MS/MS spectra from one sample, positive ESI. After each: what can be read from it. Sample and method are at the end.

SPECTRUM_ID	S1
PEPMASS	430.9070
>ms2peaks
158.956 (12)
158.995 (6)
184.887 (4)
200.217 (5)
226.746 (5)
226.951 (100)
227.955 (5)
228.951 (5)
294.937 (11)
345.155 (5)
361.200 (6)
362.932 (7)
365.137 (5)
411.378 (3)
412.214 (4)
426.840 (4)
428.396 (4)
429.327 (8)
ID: Reads as inorganic or metal-containing ion. Confidence 0.65. Retention time: 9.1 min.

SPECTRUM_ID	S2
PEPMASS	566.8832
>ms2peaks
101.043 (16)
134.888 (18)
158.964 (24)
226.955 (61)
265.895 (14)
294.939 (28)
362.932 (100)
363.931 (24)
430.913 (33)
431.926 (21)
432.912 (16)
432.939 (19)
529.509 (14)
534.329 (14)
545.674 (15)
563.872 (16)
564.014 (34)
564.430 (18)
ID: Reads as inorganic or metal-containing ion. Confidence 0.65. Retention time: 9.5 min.

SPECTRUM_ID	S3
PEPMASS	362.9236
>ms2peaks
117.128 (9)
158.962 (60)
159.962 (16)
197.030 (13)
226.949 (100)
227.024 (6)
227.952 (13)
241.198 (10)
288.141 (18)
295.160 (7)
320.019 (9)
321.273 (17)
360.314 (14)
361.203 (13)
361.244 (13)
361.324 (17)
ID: Reads as inorganic or metal-containing ion. A better scan would help confirm this. Confidence 0.62. Retention time: 9.6 min.

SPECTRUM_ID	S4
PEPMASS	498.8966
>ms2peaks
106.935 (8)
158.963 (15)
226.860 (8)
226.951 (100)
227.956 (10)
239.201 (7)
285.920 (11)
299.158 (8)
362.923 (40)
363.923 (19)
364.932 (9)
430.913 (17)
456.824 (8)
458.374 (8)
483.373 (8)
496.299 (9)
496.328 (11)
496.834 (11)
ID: Reads as inorganic or metal-containing ion. Confidence 0.65. Retention time: 9.7 min.

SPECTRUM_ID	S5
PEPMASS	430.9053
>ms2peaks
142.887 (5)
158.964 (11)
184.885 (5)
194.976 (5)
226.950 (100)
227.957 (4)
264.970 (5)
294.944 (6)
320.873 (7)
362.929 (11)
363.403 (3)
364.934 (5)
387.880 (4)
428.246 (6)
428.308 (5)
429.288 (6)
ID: Reads as inorganic or metal-containing ion. Confidence 0.80. Retention time: 9.8 min.

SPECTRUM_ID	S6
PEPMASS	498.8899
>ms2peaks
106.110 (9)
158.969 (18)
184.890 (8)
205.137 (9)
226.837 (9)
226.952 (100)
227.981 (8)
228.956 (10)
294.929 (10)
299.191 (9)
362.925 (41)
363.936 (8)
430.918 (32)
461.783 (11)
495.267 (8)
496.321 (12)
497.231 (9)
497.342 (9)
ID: Reads as inorganic or metal-containing ion. Confidence 0.65. Retention time: 9.8 min.

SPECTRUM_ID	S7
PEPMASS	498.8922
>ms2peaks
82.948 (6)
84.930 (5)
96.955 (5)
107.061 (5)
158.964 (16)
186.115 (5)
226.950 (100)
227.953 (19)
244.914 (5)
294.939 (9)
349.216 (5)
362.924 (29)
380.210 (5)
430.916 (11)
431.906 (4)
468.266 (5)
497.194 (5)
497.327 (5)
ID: Reads as inorganic or metal-containing ion. Confidence 0.80. Retention time: 9.9 min.

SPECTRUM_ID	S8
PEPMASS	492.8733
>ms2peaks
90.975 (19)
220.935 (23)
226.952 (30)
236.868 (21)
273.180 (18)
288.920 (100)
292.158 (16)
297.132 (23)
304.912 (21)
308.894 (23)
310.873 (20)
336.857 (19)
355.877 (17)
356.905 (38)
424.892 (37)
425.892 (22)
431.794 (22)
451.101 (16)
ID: Reads as inorganic or metal-containing ion. Confidence 0.65. Retention time: 10.0 min.

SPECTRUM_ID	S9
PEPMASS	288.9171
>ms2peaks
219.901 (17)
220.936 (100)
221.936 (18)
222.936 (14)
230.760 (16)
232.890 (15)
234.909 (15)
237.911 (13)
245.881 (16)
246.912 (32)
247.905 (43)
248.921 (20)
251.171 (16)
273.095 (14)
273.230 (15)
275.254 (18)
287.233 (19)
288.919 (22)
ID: Reads as inorganic or metal-containing ion. Confidence 0.65. Retention time: 10.0 min.

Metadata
Organism or sample type: Homo sapiens
Instrument: maXis
Study design: Skin swab samples were collected from 17 facial spots of one volunteer every day for 10 days to map the skin surface chemistry over time. Beauty products used by the subject were also analysed to relate skin molecules to product exposure.
Preparation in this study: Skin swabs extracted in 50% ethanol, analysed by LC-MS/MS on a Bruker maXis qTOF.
Sample: time: day 4; material: facial skin swab
Study: 3D molecular analysis of skin surface Time Course -man-Face. MS/MS Data
